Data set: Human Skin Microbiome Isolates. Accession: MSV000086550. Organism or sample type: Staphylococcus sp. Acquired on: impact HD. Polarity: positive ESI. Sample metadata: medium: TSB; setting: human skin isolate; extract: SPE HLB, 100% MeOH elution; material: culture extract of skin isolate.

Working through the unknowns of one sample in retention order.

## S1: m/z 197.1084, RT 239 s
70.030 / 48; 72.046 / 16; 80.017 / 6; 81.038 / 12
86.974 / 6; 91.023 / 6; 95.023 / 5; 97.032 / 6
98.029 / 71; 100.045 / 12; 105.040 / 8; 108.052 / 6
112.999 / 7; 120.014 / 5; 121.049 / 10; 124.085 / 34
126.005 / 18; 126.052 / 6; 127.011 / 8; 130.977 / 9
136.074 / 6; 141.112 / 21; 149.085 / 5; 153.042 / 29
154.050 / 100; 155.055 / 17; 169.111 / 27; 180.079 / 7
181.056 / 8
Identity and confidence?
Unknown.

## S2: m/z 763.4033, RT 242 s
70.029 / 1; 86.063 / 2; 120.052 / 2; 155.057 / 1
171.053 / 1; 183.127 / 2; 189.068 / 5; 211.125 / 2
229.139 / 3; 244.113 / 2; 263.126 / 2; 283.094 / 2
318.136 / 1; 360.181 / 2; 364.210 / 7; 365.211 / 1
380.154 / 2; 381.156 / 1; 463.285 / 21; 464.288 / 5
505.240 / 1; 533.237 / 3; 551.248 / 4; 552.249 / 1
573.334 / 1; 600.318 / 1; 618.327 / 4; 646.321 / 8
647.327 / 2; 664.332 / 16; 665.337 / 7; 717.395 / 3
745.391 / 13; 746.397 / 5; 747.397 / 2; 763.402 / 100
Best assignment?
Precursor loses H2O to 745.391, CH2O2 to 717.395. Fragments with one fitting formula: 70.029 C3H4NO+.

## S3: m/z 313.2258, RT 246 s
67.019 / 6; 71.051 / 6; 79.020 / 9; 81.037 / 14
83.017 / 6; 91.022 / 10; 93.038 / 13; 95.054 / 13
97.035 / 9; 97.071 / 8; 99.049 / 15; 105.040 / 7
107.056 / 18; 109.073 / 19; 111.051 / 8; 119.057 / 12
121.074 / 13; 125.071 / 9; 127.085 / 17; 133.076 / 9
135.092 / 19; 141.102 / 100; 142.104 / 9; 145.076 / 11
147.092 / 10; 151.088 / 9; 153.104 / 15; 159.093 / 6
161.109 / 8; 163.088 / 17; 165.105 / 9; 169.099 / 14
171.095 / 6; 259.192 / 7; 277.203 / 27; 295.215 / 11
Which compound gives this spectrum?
Precursor loses H2O to 295.215, 2 H2O to 277.203. Fragments with one fitting formula: 147.092 C9H11N2+, 145.076 C9H9N2+, 141.102 C7H13N2O+, 135.092 C8H11N2+, 133.076 C8H9N2+, 125.071 C6H9N2O+.

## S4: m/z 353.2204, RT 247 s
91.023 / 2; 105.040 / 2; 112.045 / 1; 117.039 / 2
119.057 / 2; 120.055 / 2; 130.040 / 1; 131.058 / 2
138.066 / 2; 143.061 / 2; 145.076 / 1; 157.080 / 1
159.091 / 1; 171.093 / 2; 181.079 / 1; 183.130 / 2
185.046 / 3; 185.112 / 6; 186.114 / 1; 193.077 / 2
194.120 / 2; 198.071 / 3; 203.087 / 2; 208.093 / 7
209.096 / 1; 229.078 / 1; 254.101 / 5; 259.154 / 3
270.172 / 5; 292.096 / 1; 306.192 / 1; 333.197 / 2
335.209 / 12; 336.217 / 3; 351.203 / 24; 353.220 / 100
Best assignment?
Precursor loses H2O to 335.209. Fragments with one fitting formula: 159.091 C10H11N2+, 145.076 C9H9N2+, 143.061 C9H7N2+, 138.066 C6H8N3O+, 130.040 C7H4N3+.

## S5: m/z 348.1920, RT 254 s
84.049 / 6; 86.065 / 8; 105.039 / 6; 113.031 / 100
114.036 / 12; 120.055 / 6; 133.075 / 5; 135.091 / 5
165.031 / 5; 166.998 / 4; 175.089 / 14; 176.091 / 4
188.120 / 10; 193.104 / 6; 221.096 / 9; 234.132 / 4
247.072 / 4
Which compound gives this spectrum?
Ion formula probably C18H26N3O4+. Another ion of the same compound would help confirm this. Some main peaks are unassigned, so the spectrum may be mixed.

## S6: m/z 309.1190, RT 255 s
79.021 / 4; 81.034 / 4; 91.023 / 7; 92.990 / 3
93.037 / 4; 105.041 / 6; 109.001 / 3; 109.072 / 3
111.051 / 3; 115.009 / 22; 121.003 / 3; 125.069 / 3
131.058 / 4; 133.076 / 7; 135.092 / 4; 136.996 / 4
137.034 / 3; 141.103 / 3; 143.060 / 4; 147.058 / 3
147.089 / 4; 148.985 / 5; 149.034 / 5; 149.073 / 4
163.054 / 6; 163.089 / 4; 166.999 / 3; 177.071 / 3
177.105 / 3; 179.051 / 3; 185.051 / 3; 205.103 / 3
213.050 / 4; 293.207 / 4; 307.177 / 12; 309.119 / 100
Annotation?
Fragments with one fitting formula: 149.034 C7H5N2O2+, 143.060 C9H7N2+, 135.092 C8H11N2+, 133.076 C8H9N2+.

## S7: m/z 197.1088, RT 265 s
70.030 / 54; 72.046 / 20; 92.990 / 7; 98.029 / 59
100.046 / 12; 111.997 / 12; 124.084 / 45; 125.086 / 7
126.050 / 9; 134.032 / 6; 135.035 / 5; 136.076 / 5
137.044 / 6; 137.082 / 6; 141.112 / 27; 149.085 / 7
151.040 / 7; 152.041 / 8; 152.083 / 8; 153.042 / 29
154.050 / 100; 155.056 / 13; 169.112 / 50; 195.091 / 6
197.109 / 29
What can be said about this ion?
Unassigned.

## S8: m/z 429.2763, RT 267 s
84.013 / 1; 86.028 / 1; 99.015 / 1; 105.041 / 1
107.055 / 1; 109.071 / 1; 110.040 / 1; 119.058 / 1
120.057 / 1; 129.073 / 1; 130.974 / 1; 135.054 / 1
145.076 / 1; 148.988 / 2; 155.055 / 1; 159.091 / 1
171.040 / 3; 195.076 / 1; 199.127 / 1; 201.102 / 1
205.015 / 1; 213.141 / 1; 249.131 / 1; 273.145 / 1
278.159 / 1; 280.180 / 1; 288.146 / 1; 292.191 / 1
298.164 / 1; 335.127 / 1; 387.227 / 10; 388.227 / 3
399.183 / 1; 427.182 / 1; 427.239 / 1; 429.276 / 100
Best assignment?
Fragments with one fitting formula: 171.040 C6H7N2O4+, 145.076 C9H9N2+.

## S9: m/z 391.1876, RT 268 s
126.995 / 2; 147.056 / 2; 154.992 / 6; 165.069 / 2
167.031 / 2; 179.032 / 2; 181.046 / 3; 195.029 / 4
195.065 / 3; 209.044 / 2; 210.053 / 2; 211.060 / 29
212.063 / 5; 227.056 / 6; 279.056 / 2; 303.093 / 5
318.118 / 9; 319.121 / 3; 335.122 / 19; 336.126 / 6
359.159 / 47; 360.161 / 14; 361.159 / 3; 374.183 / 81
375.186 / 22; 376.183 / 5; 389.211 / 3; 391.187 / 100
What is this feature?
Ranked ion formulas (unconfirmed): C20H27N2O6+ 0.10.

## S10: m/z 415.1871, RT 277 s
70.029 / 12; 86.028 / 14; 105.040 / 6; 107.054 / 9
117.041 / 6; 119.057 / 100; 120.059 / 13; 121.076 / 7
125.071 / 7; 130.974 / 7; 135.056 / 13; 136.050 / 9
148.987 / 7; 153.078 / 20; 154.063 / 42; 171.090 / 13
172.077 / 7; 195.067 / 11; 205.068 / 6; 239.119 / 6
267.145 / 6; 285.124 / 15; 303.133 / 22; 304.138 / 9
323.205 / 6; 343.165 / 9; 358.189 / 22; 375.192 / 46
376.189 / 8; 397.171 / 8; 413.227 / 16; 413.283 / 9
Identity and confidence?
Ion formula probably C22H27N2O6+.
Peak formulas, by exact mass: m/z 70.029 C3H4NO+; m/z 121.076 C7H9N2+; m/z 125.071 C6H9N2O+; m/z 135.056 C7H7N2O+; m/z 153.078 C8H11NO2+•; m/z 285.124 C16H17N2O3+; m/z 343.165 C19H23N2O4+ loss of C3H4O2; m/z 358.189 C20H26N2O4+•

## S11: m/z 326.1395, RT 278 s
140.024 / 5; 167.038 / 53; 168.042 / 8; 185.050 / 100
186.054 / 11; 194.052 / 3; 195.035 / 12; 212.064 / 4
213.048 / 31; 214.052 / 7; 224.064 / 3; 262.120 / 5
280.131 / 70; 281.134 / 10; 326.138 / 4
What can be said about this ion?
Ion formula probably C19H20NO4+. Some main peaks are unassigned, so the spectrum may be mixed.

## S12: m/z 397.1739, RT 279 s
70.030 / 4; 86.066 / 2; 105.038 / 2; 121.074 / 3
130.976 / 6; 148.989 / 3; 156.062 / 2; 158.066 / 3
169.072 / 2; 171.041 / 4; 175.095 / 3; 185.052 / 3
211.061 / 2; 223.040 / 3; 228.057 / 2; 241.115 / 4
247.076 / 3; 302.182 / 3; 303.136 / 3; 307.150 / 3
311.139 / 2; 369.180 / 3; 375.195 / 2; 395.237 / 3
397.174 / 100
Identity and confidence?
Ion formula probably C20H26N2NaO5+. A better scan would help confirm this.

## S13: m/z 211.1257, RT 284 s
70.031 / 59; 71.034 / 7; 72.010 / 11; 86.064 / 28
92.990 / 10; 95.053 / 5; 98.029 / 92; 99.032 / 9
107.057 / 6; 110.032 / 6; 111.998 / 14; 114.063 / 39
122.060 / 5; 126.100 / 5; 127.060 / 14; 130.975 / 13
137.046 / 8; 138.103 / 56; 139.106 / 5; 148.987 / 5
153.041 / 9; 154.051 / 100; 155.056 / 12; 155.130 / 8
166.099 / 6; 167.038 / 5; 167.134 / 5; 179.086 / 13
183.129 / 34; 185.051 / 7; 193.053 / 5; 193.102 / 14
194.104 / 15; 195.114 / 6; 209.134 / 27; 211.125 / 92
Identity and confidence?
Not annotated.

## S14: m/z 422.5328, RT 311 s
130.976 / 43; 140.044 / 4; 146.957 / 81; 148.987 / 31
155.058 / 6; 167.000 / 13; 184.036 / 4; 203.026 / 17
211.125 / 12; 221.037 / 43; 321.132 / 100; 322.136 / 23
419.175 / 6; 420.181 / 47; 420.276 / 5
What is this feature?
Likely inorganic or metal-containing ion. A better scan would help confirm this.

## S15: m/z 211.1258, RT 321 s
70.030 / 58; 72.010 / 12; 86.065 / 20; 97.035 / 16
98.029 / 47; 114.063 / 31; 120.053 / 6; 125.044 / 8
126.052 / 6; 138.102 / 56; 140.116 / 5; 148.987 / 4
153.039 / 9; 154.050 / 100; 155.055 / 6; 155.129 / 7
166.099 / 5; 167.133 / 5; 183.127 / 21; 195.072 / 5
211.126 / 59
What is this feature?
No annotation.

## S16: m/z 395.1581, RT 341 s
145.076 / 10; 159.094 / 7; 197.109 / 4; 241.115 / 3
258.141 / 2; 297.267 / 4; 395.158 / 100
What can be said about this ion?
Ion formula probably C20H24N2NaO5+. A better scan would help confirm this.
